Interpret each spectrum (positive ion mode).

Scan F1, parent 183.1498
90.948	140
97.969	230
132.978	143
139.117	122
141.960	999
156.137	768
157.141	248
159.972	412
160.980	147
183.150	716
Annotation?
Composition C10H19N2O+; not identified further. A better scan would help confirm this. Some main peaks are unassigned, so the spectrum may be mixed. Elutes at 3.5 min.

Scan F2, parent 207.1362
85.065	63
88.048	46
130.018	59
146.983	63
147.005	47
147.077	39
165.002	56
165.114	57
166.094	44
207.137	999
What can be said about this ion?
Best ion formula, uncertain: C11H20NaO2+. Another ion of the same compound would help confirm this. Elutes at 4.2 min.

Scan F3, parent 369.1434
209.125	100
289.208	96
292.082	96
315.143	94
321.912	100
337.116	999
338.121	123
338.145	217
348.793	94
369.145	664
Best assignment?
Ion C18H22N2NaO5+, likely [M+Na]+ of C18H22N2O5; structure open. Another ion of the same compound would help confirm this. Elutes at 4.1 min.
Peak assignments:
369.145: precursor
337.116: C17H18N2NaO4+ (CH4O lost)

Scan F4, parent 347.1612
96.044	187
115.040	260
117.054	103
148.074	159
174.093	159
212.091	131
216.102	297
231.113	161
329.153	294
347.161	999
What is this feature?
Ion C18H23N2O5+, likely [M+H]+ of C18H22N2O5; structure open. Elutes at 4.2 min.
Peak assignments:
347.161: precursor
329.153: C18H21N2O4+ (H2O lost)
231.113: C13H15N2O2+ (C5H8O3 lost)
216.102: C13H14NO2+ (C5H9NO3 lost)
117.054: C5H9O3+
115.040: C5H7O3+
96.044: C5H6NO+

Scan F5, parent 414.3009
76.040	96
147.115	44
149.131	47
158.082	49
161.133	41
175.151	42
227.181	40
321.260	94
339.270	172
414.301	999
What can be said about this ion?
Likely Glycoursodeoxycholic acid, CC(CCC(=O)NCC(=O)O)C1CCC2C3C(O)CC4CC(O)CCC4(C)C3CCC12C or a close isomer (C26H43NO5, [M+H-2H2O]+). Class: Steroids and steroid derivatives. Elutes at 4.1 min.
Peak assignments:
414.301: precursor
339.270: C24H35O+ (C2H5NO2 lost)
321.260: C24H33+ (C2H7NO3 lost)
227.181: C17H23+ (C9H17NO3 lost)
161.133: C12H17+
158.082: C7H12NO3+
76.040: C2H6NO2+
Possible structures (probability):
0.09 CC(CCC(=O)NCC(=O)O)C1CCC2C3CC=C4CC(O)CCC4(C)C3CCC12C as [M+H-H2O]+
0.08 Glycoursodeoxycholic acid, CC(CCC(=O)NCC(=O)O)C1CCC2C3C(O)CC4CC(O)CCC4(C)C3CCC12C as [M+H-2H2O]+
0.04 Glycohyodeoxycholic acid, CC(CCC(=O)NCC(=O)O)C1CCC2C3CC(O)C4CC(O)CCC4(C)C3CCC12C as [M+H-2H2O]+
0.79 none of these

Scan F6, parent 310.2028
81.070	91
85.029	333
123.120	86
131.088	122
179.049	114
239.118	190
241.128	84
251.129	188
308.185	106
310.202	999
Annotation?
Best ion formula, uncertain: C17H28NO4+. Elutes at 3.5 min.

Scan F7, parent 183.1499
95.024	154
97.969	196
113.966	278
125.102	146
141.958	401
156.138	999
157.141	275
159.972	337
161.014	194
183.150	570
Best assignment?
Best ion formula, uncertain: C10H19N2O+. Some main peaks are unassigned, so the spectrum may be mixed. Elutes at 3.6 min.

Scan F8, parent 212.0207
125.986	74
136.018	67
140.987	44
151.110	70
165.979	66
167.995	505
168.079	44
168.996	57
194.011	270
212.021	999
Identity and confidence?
Tentatively 2-(1,3-benzothiazol-2-ylsulfanyl)ethanol, OCCSc1nc2ccccc2s1 (C9H9NOS2, [M+H]+). Class: Benzothiazoles. A better scan would help confirm this. Elutes at 4.0 min.
Peak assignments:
212.021: precursor
194.011: C9H8NS2+ (H2O lost)
167.995: C7H6NS2+ (C2H4O lost)
165.979: C7H4NS2+ (C2H6O lost)
Possible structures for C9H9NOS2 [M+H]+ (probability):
0.68 2-(1,3-benzothiazol-2-ylsulfanyl)ethanol, OCCSc1nc2ccccc2s1
0.03 1-(1,3-benzothiazol-2-ylsulfanyl)ethanol, CC(O)Sc1nc2ccccc2s1
0.03 2-(2,1-benzothiazol-3-ylsulfanyl)ethanol, OCCSc1snc2ccccc12
0.26 none of these

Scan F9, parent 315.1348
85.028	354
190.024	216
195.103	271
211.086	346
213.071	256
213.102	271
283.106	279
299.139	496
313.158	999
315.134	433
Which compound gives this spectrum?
Best ion formula, uncertain: C17H19N2O4+. Elutes at 4.1 min.

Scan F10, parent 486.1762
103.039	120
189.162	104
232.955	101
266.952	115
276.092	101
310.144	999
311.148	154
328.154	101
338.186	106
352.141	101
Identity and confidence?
Mass differences fit C6H8O6 to 310.144. Fragments with one fitting formula: 103.039 C4H7O3+. Elutes at 3.7 min.

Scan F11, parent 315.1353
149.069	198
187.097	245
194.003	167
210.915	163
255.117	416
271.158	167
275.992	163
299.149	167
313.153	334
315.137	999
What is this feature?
Best ion formula, uncertain: C17H19N2O4+. Some main peaks are unassigned, so the spectrum may be mixed. Elutes at 4.1 min.

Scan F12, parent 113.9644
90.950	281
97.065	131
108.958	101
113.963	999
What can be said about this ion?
Likely iron adduct ion: FeC2H4NO+. A better scan would help confirm this. Elutes at 3.6 min.

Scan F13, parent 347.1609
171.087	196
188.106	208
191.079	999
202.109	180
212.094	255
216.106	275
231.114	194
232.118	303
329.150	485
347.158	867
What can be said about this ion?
Mass differences fit H2O to 329.150. Elutes at 4.0 min.

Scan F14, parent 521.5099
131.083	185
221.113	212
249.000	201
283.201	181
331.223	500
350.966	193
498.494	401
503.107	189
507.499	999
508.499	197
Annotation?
Unknown. Elutes at 3.7 min.

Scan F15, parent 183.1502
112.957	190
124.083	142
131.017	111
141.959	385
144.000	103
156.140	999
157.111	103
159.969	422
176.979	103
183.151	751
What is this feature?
Composition C10H19N2O+; not identified further. A better scan would help confirm this. Some main peaks are unassigned, so the spectrum may be mixed. Elutes at 3.6 min.

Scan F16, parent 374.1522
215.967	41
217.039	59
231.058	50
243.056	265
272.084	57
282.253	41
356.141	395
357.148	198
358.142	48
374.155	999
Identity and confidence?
Best ion formula, uncertain: C19H21FN3O4+. Class: Quinolines and derivatives. Elutes at 3.9 min.
Peak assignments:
374.155: precursor
356.141: C19H19FN3O3+ (H2O lost)
231.058: C12H8FN2O2+ (C7H13NO2 lost)
217.039: C11H7NO4+•
Possible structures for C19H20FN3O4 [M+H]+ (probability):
0.20 N-acetylciprofloxacin, CC(=O)N1CCN(c2cc3c(cc2F)c(=O)c(C(=O)O)cn3C2CC2)CC1
0.80 none of these

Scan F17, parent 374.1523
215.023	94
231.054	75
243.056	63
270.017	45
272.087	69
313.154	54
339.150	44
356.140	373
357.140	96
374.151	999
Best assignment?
Tentatively N-acetylciprofloxacin, CC(=O)N1CCN(c2cc3c(cc2F)c(=O)c(C(=O)O)cn3C2CC2)CC1 (C19H20FN3O4, [M+H]+). Class: Quinolines and derivatives. Elutes at 3.9 min.
Peak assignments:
374.151: precursor
356.140: C19H19FN3O3+ (H2O lost)
313.154: C18H21N2O3+ (CFNO lost)
272.087: C16H13FO3+•
231.054: C12H9NO4+•
Possible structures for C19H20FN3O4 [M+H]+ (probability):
0.69 N-acetylciprofloxacin, CC(=O)N1CCN(c2cc3c(cc2F)c(=O)c(C(=O)O)cn3C2CC2)CC1
0.31 none of these

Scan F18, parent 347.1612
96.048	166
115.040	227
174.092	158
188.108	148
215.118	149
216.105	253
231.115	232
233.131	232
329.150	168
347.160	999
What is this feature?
Ion C18H23N2O5+, likely [M+H]+ of C18H22N2O5; structure open. Elutes at 4.2 min.
Peak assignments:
347.160: precursor
329.150: C18H21N2O4+ (H2O lost)
233.131: C13H17N2O2+ (C5H6O3 lost)
231.115: C13H15N2O2+ (C5H8O3 lost)
215.118: C13H15N2O+ (C5H8O4 lost)
188.108: C12H14NO+ (C6H9NO4 lost)
174.092: C11H12NO+ (C7H11NO4 lost)
115.040: C5H7O3+

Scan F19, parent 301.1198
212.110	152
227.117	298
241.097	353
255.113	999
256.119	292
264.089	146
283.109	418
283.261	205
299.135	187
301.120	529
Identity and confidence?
Ion C16H17N2O4+, likely [M+H]+ of C16H16N2O4; structure open. Elutes at 3.5 min.
Peak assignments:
301.120: precursor
283.109: C16H15N2O3+ (H2O lost)
264.089: C16H12N2O2+•
255.113: C15H15N2O2+ (CH2O2 lost)
241.097: C14H13N2O2+ (C2H4O2 lost)
227.117: C14H15N2O+ (C2H2O3 lost)

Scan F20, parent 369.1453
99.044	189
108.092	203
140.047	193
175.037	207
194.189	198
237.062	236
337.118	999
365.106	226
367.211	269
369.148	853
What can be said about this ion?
Mass differences fit CH4O to 337.118. Elutes at 4.1 min.

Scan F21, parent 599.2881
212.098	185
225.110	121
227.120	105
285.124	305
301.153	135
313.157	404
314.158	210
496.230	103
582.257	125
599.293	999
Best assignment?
Ion C34H39N4O6+, likely [M+H]+ of C34H38N4O6; structure open. Class: Tetrapyrroles and derivatives. Elutes at 3.9 min.
Peak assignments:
599.293: precursor
314.158: C13H22N4O5+•
313.157: C18H21N2O3+
301.153: C12H21N4O5+
285.124: C16H17N2O3+
227.120: C14H15N2O+
225.110: C7H17N2O6+
Possible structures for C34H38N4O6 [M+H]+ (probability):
0.22 C=CC1=C(C)C(=O)NC1=Cc1[nH]c(C(C)c2[nH]c(C=C3NC(=O)C(C)=C3C=C)c(C)c2CCC(=O)O)c(CCC(=O)O)c1C
0.06 C=CC1=C(C)C(=O)NC1=CC1=NC(C(C)c2[nH]c(C=C3NC(=O)C(C)=C3C=C)c(C)c2CCC(=O)O)C(CCC(=O)O)=C1C
0.05 C=CC1=C(C)C(=Cc2[nH]c(Cc3[nH]c(C=C4NC(=O)C(C)=C4C=C)c(C)c3CCC(=O)O)c(CCC(=O)OC)c2C)NC1=O
0.67 none of these

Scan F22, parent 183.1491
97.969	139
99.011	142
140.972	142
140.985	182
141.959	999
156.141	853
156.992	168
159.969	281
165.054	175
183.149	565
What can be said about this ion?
Composition C10H19N2O+; not identified further. A better scan would help confirm this. Some main peaks are unassigned, so the spectrum may be mixed. Elutes at 3.9 min.

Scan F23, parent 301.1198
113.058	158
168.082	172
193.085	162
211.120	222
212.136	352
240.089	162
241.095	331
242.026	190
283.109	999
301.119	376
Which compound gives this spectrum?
Best ion formula, uncertain: C16H17N2O4+. Elutes at 3.5 min.

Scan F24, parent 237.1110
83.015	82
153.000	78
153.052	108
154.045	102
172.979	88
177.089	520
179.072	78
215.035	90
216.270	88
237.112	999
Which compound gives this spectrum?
Best ion formula, uncertain: C11H18NaO4+. A better scan would help confirm this. Elutes at 3.5 min.

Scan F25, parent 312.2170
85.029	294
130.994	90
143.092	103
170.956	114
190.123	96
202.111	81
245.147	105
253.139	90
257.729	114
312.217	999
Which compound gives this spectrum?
Best ion formula, uncertain: C17H30NO4+. Elutes at 3.9 min.

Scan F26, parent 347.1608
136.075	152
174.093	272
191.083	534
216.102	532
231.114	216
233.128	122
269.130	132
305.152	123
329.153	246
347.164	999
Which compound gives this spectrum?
Best ion formula, uncertain: C18H23N2O5+. Elutes at 3.9 min.
Peak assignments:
347.164: precursor
305.152: C16H21N2O4+ (C2H2O lost)
269.130: C16H17N2O2+ (C2H6O3 lost)
233.128: C13H17N2O2+ (C5H6O3 lost)
231.114: C13H15N2O2+ (C5H8O3 lost)
216.102: C13H14NO2+ (C5H9NO3 lost)
191.083: C10H11N2O2+ (C8H12O3 lost)
174.093: C11H12NO+ (C7H11NO4 lost)
136.075: C8H10NO+

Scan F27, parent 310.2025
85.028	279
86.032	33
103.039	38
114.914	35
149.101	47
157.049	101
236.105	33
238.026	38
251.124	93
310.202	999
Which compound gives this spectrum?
Best ion formula, uncertain: C17H28NO4+. Elutes at 3.5 min.

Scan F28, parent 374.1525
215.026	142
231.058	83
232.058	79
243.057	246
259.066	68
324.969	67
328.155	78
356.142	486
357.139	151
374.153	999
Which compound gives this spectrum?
Ion C19H21FN3O4+, likely [M+H]+ of C19H20FN3O4; structure open. Elutes at 3.8 min.
Peak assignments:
374.153: precursor
356.142: C19H19FN3O3+ (H2O lost)
259.066: C17H8FN2+ (C2H13NO4 lost)
231.058: C12H8FN2O2+ (C7H13NO2 lost)
Possible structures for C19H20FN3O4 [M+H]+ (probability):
0.22 N-acetylciprofloxacin, CC(=O)N1CCN(c2cc3c(cc2F)c(=O)c(C(=O)O)cn3C2CC2)CC1
0.04 COC(=O)C1CCN(C(=NO)c2ccc(Oc3cccc(F)c3)nc2)CC1
0.74 none of these

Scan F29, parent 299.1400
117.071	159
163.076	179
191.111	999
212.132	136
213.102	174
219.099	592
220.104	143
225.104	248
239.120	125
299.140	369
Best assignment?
Best ion formula, uncertain: C17H19N2O3+. A better scan would help confirm this. Elutes at 3.7 min.

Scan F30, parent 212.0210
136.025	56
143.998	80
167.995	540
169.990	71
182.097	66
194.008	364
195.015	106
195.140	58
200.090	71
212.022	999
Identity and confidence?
Best ion formula, uncertain: C9H10NOS2+. Elutes at 4.0 min.

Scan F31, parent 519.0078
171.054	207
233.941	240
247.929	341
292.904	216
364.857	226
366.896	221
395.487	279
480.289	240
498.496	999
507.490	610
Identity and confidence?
No annotation. Elutes at 4.0 min.

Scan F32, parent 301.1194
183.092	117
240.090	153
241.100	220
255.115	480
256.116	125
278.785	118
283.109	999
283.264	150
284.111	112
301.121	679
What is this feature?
Ion C16H17N2O4+, likely [M+H]+ of C16H16N2O4; structure open. Elutes at 3.5 min.
Peak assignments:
301.121: precursor
283.109: C16H15N2O3+ (H2O lost)
255.115: C15H15N2O2+ (CH2O2 lost)
240.090: C14H12N2O2+•
183.092: C12H11N2+ (C4H6O4 lost)

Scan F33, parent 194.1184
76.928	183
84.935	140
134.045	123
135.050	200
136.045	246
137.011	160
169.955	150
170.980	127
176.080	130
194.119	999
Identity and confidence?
Composition C11H16NO2+; not identified further. A better scan would help confirm this. Elutes at 4.2 min.

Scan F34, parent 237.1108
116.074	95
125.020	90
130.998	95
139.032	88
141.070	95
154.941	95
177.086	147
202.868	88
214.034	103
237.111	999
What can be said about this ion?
Best ion formula, uncertain: C11H18NaO4+. A better scan would help confirm this. Elutes at 3.5 min.

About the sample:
Source: Homo sapiens
Instrument: maXis 4G
Preparation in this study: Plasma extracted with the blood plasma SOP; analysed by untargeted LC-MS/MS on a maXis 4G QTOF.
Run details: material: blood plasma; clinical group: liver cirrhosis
Study: Nobel twin study blood plasma
